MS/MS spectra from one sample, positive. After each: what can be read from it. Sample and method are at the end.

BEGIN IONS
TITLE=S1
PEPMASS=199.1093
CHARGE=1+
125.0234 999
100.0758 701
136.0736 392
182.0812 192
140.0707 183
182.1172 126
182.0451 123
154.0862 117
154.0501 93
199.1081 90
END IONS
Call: Formula: undetermined. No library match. Observed at 0.6 min.

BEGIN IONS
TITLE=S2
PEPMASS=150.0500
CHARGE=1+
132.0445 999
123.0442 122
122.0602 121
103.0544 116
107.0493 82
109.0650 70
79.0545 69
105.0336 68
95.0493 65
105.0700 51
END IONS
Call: By mass alone: 105.0700 C8H9+, 103.0544 C8H7+, 79.0545 C6H7+. Formula: undetermined. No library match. Observed at 0.6 min.

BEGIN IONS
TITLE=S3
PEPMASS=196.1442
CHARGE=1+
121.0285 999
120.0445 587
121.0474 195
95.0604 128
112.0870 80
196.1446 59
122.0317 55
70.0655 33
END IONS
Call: Ion formula C10H18N3O+; adduct and structure open. This scan alone may not settle the call. Some main peaks are unassigned, so the spectrum may be mixed. Observed at 0.7 min.

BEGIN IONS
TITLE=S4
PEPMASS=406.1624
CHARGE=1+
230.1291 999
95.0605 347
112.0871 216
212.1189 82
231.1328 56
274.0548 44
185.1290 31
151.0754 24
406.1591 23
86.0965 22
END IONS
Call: Precursor loses C6H8O6 to 230.1291. By mass alone: 112.0871 C5H10N3+, 95.0605 C5H7N2+. Ranked ion formulas (unconfirmed): C20H20N7O3+ (score 0.19, explains 94%). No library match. Observed at 0.7 min.

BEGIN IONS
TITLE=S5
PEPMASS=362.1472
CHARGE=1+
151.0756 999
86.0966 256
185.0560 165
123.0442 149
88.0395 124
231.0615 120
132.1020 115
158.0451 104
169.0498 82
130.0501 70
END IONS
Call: By mass alone: 130.0501 C5H8NO3+, 88.0395 C3H6NO2+, 86.0966 C5H12N+. Possible markers: 86.0966 (leucine or isoleucine immonium). Formula: undetermined. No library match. Observed at 0.8 min.

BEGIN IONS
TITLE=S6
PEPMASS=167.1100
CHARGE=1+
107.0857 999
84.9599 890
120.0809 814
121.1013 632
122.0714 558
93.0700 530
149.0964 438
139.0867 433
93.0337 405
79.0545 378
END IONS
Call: Formula: undetermined. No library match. Observed at 0.8 min.

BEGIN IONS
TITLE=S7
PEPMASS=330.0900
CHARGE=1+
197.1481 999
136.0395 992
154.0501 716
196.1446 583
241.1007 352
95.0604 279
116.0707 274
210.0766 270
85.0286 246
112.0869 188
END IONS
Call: By mass alone: 116.0707 C5H10NO2+, 112.0869 C5H10N3+, 95.0604 C5H7N2+, 85.0286 C4H5O2+. Formula: undetermined. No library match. Observed at 0.9 min.

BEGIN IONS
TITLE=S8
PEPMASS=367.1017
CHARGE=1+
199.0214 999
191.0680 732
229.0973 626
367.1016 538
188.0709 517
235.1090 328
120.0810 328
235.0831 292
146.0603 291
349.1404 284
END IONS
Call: By mass alone: 120.0810 C8H10N+. Possible markers: 120.0810 (phenylalanine immonium). Formula: undetermined. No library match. Observed at 1.0 min.

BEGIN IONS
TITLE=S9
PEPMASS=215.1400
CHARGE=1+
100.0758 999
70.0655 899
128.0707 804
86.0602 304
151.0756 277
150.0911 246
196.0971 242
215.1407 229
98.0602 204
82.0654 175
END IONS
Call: C10H19N2O3+; most likely C10H18N2O3 as [M+H]+. No structure assigned. Observed at 1.0 min.
Peaks: 215.1407 precursor | 151.0756 C9H11O2+ (CH8N2O lost) | 150.0911 C9H12NO+ (CH7NO2 lost) | 128.0707 C6H10NO2+ (C4H9NO lost) | 100.0758 C5H10NO+ (C5H9NO2 lost) | 98.0602 C5H8NO+ (C5H11NO2 lost) | 86.0602 C4H8NO+ (C6H11NO2 lost) | 82.0654 C5H8N+ (C5H11NO3 lost) | 70.0655 C4H8N+ (C6H11NO3 lost)

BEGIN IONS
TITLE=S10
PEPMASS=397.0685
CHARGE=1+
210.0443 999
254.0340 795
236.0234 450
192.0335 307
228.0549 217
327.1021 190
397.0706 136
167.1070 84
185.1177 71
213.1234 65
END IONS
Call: Ranked ion formulas (unconfirmed): C14H18N2NaO8S+ (score 0.18, explains 85%). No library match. Observed at 1.4 min.

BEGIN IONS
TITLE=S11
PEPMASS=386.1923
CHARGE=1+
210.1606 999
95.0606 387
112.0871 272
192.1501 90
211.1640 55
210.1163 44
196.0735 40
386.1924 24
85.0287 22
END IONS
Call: C17H28N3O7+; most likely C17H27N3O7 as [M+H]+. No structure assigned. Likely class: Organooxygen compounds. Observed at 1.5 min.
Peaks: 386.1924 precursor | 210.1606 C11H20N3O+ (C6H8O6 lost) | 192.1501 C11H18N3+ (C6H10O7 lost) | 112.0871 C5H10N3+ | 95.0606 C5H7N2+
Candidates for C17H27N3O7 [M+H]+, with the chance of each: CCCCCC(=O)NCCc1cncn1C1OC(C(=O)O)C(O)C(O)C1O (in silico) (0.21) | none of these (0.79)

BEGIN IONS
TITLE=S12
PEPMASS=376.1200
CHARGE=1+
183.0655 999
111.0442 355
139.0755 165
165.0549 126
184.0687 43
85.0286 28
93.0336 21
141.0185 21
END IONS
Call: Ranked ion formulas (unconfirmed): C22H18NO5+ (score 0.13, explains 91%). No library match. Observed at 1.8 min.

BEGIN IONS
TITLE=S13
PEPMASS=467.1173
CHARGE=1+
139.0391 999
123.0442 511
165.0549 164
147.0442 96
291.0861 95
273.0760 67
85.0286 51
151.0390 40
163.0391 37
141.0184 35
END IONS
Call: [M+H]+ of C21H22O12; a weak lead is Epicatechin-7-glucuronide, O=C(O)C1OC(Oc2cc(O)c3c(c2)OC(c2ccc(O)c(O)c2)C(O)C3)C(O)C(O)C1O or something close to it. Likely class: Flavonoids. Observed at 1.9 min.
Peaks: 291.0861 C15H15O6+ (C6H8O6 lost) | 273.0760 C15H13O5+ (C6H10O7 lost) | 165.0549 C9H9O3+ | 147.0442 C9H7O2+ | 139.0391 C7H7O3+ | 123.0442 C7H7O2+ | 85.0286 C4H5O2+

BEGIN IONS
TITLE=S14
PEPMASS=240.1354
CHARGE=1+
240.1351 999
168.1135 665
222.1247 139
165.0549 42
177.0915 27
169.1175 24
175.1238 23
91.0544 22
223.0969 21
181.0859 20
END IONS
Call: Precursor loses H2O to 222.1247. Ranked ion formulas (unconfirmed): C11H18N3O3+ (score 0.11, explains 81%). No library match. Observed at 2.0 min.

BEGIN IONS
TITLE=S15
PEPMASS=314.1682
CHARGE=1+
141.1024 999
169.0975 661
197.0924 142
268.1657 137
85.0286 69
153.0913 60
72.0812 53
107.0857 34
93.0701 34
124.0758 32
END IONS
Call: By mass alone: 85.0286 C4H5O2+, 72.0812 C4H10N+. Formula: undetermined. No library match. Observed at 2.0 min.

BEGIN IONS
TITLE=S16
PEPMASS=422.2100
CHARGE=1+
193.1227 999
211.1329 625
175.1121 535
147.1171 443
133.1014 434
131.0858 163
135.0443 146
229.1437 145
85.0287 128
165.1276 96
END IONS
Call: By mass alone: 147.1171 C11H15+, 133.1014 C10H13+, 131.0858 C10H11+, 85.0287 C4H5O2+. Ranked ion formulas (unconfirmed): C21H32N3O4S+ (score 0.08, explains 100%). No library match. Observed at 2.1 min.

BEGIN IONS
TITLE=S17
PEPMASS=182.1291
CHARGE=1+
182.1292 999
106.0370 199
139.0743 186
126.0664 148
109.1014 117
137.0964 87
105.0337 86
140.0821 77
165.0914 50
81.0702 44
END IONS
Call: C9H16N3O+; most likely C9H15N3O as [M+H]+. No structure assigned. Observed at 2.3 min.
Peaks: 182.1292 precursor | 140.0821 C6H10N3O+ (C3H6 lost) | 139.0743 C6H9N3O+• | 126.0664 C5H8N3O+ (C4H8 lost) | 109.1014 C8H13+ (CH3N3O lost) | 81.0702 C6H9+ (C3H7N3O lost)

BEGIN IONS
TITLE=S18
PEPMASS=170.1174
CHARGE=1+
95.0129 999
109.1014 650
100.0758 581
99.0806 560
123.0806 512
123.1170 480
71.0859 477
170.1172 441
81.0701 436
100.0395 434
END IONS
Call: Ion formula C9H16NO2+; adduct and structure open. Observed at 2.4 min.
Peaks: 170.1172 precursor | 123.0806 C8H11O+ (CH5NO lost) | 109.1014 C8H13+ (CH3NO2 lost) | 100.0758 C5H10NO+ (C4H6O lost) | 100.0395 C4H6NO2+ (C5H10 lost) | 99.0806 C6H11O+ (C3H5NO lost) | 81.0701 C6H9+ (C3H7NO2 lost) | 71.0859 C5H11+ (C4H5NO2 lost)

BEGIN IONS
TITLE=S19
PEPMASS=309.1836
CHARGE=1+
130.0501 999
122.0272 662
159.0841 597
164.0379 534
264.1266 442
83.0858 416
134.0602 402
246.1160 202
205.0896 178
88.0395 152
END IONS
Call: Precursor loses C2H7N to 264.1266. By mass alone: 88.0395 C3H6NO2+, 83.0858 C6H11+. Ranked ion formulas (unconfirmed): C13H29N2O4S+ (score 0.19, explains 98%). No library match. Observed at 2.4 min.

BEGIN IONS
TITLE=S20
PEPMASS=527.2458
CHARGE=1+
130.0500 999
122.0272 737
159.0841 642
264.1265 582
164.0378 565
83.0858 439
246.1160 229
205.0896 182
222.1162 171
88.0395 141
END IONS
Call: Ion formula probably C22H43N2O8S2+. This ion alone may not settle the call. Observed at 2.4 min.
Peaks: 264.1265 C11H22NO4S+ | 246.1160 C11H20NO3S+ | 222.1162 C9H20NO3S+ | 205.0896 C9H17O3S+ | 164.0378 C5H10NO3S+ | 159.0841 C8H15OS+ | 130.0500 C5H8NO3+ | 122.0272 C3H8NO2S+ | 88.0395 C3H6NO2+ | 83.0858 C6H11+

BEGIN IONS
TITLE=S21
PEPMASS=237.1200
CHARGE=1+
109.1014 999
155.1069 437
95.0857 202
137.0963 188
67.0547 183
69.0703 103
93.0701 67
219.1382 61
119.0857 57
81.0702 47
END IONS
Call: By mass alone: 155.1069 C9H15O2+, 137.0963 C9H13O+, 109.1014 C8H13+, 95.0857 C7H11+, 93.0701 C7H9+, 69.0703 C5H9+, 67.0547 C5H7+. Formula: undetermined. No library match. Observed at 2.5 min.

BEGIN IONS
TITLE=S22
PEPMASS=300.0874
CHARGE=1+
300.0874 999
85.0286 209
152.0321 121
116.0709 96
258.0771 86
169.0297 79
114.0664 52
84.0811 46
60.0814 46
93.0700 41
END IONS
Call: C11H19NNaO5S+; most likely C11H19NO5S as [M+Na]+. No structure assigned. Likely class: Carboxylic acids and derivatives. This ion alone may not settle the call. Observed at 2.5 min.
Peaks: 300.0874 precursor | 258.0771 C9H17NNaO4S+ (C2H2O lost) | 169.0297 C6H10NaO2S+ (C5H9NO3 lost) | 152.0321 C5H7NNaO3+ (C6H12O2S lost) | 116.0709 C5H10NO2+ (C6H9NaO3S lost) | 93.0700 C7H9+ | 85.0286 C4H5O2+ | 84.0811 C5H10N+ | 60.0814 C3H10N+

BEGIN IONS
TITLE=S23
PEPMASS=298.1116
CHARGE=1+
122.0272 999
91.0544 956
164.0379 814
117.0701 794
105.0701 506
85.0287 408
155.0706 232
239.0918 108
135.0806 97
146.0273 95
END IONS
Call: [M+H]+ of C14H19NO4S; a weak lead is CC(=O)NC(CSC(CCO)c1ccccc1)C(=O)O or something close to it. Likely class: Carboxylic acids and derivatives. Observed at 2.6 min.
Peaks: 164.0379 C5H10NO3S+ (C9H10O lost) | 155.0706 C8H11O3+ (C6H9NOS lost) | 146.0273 C5H8NO2S+ (C9H12O2 lost) | 135.0806 C9H11O+ (C5H9NO3S lost) | 122.0272 C3H8NO2S+ (C11H12O2 lost) | 117.0701 C9H9+ (C5H11NO4S lost) | 105.0701 C8H9+ (C6H11NO4S lost) | 91.0544 C7H7+ | 85.0287 C4H5O2+
Candidates for C14H19NO4S [M+H]+, with the chance of each: CC(=O)NC(CSC(CCO)c1ccccc1)C(=O)O (0.39) | none of these (0.61)

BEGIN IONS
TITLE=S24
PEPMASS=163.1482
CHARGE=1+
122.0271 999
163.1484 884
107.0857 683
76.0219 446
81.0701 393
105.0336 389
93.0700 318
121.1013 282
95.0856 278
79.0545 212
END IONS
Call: Ion formula C12H19+; adduct and structure open. Observed at 3.0 min.

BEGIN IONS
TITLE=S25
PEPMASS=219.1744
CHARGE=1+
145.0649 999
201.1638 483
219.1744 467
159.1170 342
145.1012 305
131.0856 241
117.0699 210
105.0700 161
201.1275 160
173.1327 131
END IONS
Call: Ion formula C15H23O+; adduct and structure open. Observed at 3.1 min.
Peaks: 219.1744 precursor | 201.1638 C15H21+ (H2O lost) | 173.1327 C13H17+ (C2H6O lost) | 159.1170 C12H15+ (C3H8O lost) | 145.1012 C11H13+ (C4H10O lost) | 131.0856 C10H11+ (C5H12O lost) | 117.0699 C9H9+ (C6H14O lost) | 105.0700 C8H9+ (C7H14O lost)

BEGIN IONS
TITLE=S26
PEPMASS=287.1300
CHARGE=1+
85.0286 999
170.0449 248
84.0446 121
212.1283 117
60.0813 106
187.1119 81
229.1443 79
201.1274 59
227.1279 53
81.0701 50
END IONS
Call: By mass alone: 85.0286 C4H5O2+, 84.0446 C4H6NO+, 60.0813 C3H10N+. Possible markers: 85.0286 (the acylcarnitine marker). Formula: undetermined. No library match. Observed at 3.1 min.

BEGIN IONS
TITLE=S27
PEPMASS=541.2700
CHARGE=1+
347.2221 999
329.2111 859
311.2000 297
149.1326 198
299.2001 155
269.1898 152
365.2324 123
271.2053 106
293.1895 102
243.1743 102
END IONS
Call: By mass alone: 149.1326 C11H17+. Ranked ion formulas (unconfirmed): C33H37N2O5+ (score 0.10, explains 97%). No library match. Observed at 3.2 min.

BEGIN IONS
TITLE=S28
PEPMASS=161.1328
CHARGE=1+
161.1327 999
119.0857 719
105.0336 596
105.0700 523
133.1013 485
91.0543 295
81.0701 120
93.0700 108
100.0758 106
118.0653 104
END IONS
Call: Ion formula probably C12H17+. Observed at 3.4 min.
Peaks: 161.1327 precursor | 133.1013 C10H13+ (C2H4 lost) | 119.0857 C9H11+ (C3H6 lost) | 105.0700 C8H9+ (C4H8 lost) | 93.0700 C7H9+ (C5H8 lost) | 91.0543 C7H7+ (C5H10 lost) | 81.0701 C6H9+ (C6H8 lost)

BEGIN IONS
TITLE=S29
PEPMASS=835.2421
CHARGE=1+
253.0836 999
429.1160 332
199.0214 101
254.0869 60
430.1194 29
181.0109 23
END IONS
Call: Ion formula probably C40H44NaO18+. Observed at 3.5 min.
Peaks: 429.1160 C20H22NaO9+ | 253.0836 C14H14NaO3+ | 199.0214 C6H8NaO6+
Candidates for C20H22O9 [2M+Na]+, with the chance of each: Naproxen Glucuronide, COc1ccc2cc(C(C)C(=O)OC3OC(C(=O)O)C(O)C(O)C3O)ccc2c1 (0.30) | COc1ccc2cc(C(C)C(=O)OC3C(C(=O)O)OC(O)C(O)C3O)ccc2c1 (0.05) | COc1cccc2cc(C(C)C(=O)OC3OC(C(=O)O)C(O)C(O)C3O)ccc12 (0.03) | none of these (0.62)

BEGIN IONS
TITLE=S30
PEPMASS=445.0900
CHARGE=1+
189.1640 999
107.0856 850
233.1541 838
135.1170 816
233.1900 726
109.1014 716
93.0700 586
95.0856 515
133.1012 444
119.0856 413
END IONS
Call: Ion formula probably C20H22KO9+. Observed at 3.5 min.
Peaks: 135.1170 C10H15+ | 133.1012 C10H13+ | 119.0856 C9H11+ | 109.1014 C8H13+ | 107.0856 C8H11+ | 95.0856 C7H11+ | 93.0700 C7H9+

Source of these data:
Species: Homo sapiens
Mass spectrometer: Q Exactive
Preparation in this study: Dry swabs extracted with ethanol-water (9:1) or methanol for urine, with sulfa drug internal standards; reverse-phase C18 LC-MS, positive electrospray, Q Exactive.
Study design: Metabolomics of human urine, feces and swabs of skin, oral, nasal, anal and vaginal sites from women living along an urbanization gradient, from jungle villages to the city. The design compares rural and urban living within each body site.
Clinical group: healthy
Material: urine
Extract: methanol
Method: C18 positive ESI, Q Exactive
Study: Amerindians UrbanizationGradient
MassIVE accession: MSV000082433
